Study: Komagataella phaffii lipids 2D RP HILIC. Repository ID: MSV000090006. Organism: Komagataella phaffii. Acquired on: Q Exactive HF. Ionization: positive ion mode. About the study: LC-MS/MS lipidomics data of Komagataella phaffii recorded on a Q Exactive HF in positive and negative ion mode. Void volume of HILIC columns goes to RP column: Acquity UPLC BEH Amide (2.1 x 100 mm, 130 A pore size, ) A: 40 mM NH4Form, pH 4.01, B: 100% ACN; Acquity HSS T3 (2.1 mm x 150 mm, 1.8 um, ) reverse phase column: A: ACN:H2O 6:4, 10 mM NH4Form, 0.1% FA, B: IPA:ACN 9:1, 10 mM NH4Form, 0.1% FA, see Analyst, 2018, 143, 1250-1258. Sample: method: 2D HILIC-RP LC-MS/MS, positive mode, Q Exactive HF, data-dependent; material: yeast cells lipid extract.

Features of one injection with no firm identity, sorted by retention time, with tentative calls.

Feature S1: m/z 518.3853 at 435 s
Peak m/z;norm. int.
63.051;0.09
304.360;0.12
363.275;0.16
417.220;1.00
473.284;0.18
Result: Ion formula probably C31H52NO5+.

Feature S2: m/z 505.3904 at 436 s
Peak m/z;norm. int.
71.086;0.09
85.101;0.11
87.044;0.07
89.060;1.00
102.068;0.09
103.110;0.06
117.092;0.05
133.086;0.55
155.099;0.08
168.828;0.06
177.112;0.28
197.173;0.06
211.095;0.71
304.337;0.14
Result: By mass alone: 117.092 C6H13O2+, 89.060 C4H9O2+, 87.044 C4H7O2+, 85.101 C6H13+, 71.086 C5H11+. Often a marker: 89.060 (polyethylene glycol unit); isomers are possible.

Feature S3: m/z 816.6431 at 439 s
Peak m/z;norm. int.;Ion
71.086;0.23;C5H11+
73.065;0.08;C4H9O+
85.102;0.09;C6H13+
89.060;1.00;C4H9O2+
108.926;0.06;
117.091;0.09;C6H13O2+
133.086;0.67;C6H13O3+
175.948;0.05;
177.112;0.11;C8H17O4+
211.211;0.39;
211.236;0.28;
304.354;0.12;
356.812;0.05;
Result: Tentatively CCCCCCCCCCCCCCCCCCOCCOCCOCCOCCOCCOCCOCCOCCOCCOCCOCCOCCO or a related isomer (C42H86O13, [M+NH4]+).
Possible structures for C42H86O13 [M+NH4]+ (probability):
- CCCCCCCCCCCCCCCCCCOCCOCCOCCOCCOCCOCCOCCOCCOCCOCCOCCOCCO: 0.34
- CCCCCCCCCCOCCOCCOCCOCCOCCOCCOCCOCCOCCOCCOCCOCCOCCCCCCCC: 0.11
- CCCCCCCCCOCCOCCOCCOCCOCCOCCOCCOCCOCCOCCOCCOCCOCCCCCCCCC: 0.08
- other: 0.47

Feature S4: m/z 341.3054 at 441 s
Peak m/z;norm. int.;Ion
57.034;0.04;C3H5O+
57.070;0.18;C4H9+
69.070;0.03;C5H9+
71.086;0.26;C5H11+
81.070;0.06;C6H9+
83.086;0.12;C6H11+
85.101;0.26;C6H13+
91.058;0.04;
95.086;0.21;C7H11+
97.101;0.11;C7H13+
99.117;0.04;C7H15+
109.101;0.06;C8H13+
111.117;0.04;C8H15+
114.893;0.03;
123.117;0.03;C9H15+
285.277;0.04;
304.337;0.11;
304.979;0.03;
341.306;1.00;C21H41O3+ precursor
Result: Probably MG 18:0, C21H42O4, as [M+H-H2O]+.

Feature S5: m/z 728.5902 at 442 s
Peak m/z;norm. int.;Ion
57.070;0.04;C4H9+
71.086;0.09;C5H11+
84.957;0.03;
85.101;0.09;C6H13+
87.044;0.04;C4H7O2+
89.060;1.00;
97.102;0.07;C7H13+
97.929;0.04;
99.117;0.04;
117.092;0.05;C6H13O2+
133.086;0.71;
177.112;0.18;
207.861;0.04;
212.075;0.34;
304.341;0.07;
429.457;0.04;
452.356;0.04;
481.683;0.04;
Result: Tentatively CCCCCCCCCCCCCCCCCCOCCOCCOCCOCCOCCOCCOCCOCCOCCOCCO or a related isomer (C38H78O11, [M+NH4]+). Class: Organooxygen compounds.
Possible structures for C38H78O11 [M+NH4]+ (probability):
- CCCCCCCCCCCCCCCCCCOCCOCCOCCOCCOCCOCCOCCOCCOCCOCCO: 0.58
- other: 0.42

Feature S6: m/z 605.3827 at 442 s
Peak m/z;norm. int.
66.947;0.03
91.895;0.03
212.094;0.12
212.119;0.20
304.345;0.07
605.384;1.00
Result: Ion formula probably C33H58KO7+. This ion alone may not settle the call.

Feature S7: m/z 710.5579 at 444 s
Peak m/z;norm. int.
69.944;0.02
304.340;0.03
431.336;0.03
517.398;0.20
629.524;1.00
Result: Candidate ion formulas, none certain: C41H76NO8+ (score 0.48, explains 74%).

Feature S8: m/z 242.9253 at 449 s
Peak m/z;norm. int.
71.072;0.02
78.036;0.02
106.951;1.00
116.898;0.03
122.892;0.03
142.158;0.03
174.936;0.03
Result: Likely inorganic or metal-containing ion.

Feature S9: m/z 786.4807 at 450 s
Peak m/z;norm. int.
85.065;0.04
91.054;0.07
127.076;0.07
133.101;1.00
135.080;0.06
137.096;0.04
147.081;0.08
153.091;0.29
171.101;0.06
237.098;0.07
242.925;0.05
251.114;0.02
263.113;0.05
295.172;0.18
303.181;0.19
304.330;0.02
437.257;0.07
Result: By mass alone: 133.101 C10H13+, 127.076 C7H11O2+, 91.054 C7H7+.

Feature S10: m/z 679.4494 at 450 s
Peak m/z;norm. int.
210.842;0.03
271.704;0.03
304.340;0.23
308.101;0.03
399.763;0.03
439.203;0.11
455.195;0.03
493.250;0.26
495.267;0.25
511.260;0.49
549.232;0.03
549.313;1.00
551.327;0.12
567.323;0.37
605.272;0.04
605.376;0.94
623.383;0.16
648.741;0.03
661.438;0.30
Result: Losses from the precursor: H2O to 661.438. Candidate ion formulas, none certain: C44H59N2O4+ (score 0.19, explains 78%).

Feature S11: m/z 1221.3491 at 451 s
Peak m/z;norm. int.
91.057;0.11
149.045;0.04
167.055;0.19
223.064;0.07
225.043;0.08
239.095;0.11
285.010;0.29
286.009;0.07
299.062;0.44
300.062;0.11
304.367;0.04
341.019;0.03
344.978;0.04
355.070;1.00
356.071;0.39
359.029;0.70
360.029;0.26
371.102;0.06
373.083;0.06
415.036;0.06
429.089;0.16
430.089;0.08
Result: Likely siloxane background ion.

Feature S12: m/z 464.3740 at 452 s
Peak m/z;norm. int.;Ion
57.070;0.03;
62.001;0.03;
70.997;0.03;
71.086;0.13;C5H11+
74.096;1.00;C4H12N+
79.980;0.03;
83.086;0.03;
85.101;0.06;C6H13+
89.060;0.06;
123.941;0.06;
149.023;0.18;C8H5O3+
304.349;0.18;
Result: Ion formula probably C28H50NO4+.

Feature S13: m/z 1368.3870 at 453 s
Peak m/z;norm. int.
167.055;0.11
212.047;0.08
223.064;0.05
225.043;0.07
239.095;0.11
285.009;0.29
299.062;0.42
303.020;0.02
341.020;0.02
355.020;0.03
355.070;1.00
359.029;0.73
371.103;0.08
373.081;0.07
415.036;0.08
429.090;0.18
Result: Likely siloxane background ion.

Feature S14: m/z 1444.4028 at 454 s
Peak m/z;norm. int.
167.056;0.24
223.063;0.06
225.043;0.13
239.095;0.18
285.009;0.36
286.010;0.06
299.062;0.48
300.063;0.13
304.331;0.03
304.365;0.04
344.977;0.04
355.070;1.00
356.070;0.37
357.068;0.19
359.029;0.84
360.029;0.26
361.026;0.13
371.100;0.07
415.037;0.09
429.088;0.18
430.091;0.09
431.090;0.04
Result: Likely siloxane background ion.

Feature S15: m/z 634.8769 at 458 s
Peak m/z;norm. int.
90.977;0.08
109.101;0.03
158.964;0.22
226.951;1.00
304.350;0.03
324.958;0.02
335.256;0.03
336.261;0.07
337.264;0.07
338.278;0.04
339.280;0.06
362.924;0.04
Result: Likely inorganic or metal-containing ion.

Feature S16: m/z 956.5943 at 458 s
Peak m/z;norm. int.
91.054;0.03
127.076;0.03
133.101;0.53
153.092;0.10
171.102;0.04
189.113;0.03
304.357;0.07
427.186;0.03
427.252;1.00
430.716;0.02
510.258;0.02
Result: By mass alone: 153.092 C9H13O2+, 133.101 C10H13+.

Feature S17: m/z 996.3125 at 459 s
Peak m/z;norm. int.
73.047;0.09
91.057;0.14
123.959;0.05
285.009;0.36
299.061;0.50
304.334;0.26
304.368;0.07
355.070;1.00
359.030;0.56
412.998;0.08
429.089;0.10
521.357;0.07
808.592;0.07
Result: Likely siloxane background ion.

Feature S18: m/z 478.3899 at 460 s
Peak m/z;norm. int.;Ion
80.970;0.04;
88.112;1.00;C5H14N+
132.144;0.04;
211.042;0.32;
211.068;0.15;
216.923;0.05;
304.355;0.06;
Result: Ion formula probably C29H52NO4+.

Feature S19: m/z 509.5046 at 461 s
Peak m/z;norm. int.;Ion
212.189;0.34;
253.264;0.28;C16H33N2+
254.248;0.80;C16H32NO+
271.274;0.48;C16H35N2O+
281.294;0.38;C18H37N2+
282.279;1.00;C18H36NO+
299.304;0.37;
304.339;0.08;
363.880;0.05;
467.106;0.05;
Result: Likely formula C32H64N2O2 ([M+H]+, ion C32H65N2O2+). Class: Fatty Acyls.
Possible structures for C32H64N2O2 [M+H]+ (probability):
- N-[2-(tetradecanoylamino)ethyl]hexadecanamide, CCCCCCCCCCCCCCCC(=O)NCCNC(=O)CCCCCCCCCCCCC: 0.50
- other: 0.50

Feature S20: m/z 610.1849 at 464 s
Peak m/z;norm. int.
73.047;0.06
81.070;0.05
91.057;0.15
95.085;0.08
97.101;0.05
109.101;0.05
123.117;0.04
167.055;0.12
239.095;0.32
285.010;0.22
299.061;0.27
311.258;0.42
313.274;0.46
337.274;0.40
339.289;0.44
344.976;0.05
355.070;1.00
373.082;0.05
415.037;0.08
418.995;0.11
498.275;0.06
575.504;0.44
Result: By mass alone: 109.101 C8H13+, 95.085 C7H11+, 81.070 C6H9+.

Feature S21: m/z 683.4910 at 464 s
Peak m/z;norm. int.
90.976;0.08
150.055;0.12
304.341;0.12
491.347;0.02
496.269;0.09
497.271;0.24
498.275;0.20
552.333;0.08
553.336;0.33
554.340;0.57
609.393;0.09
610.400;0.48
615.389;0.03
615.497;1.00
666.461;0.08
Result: Candidate ion formulas, none certain: C43H63N4O3+ (score 0.19, explains 63%).

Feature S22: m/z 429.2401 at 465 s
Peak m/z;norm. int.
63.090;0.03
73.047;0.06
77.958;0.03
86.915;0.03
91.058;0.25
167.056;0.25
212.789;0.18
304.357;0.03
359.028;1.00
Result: Likely siloxane background ion.
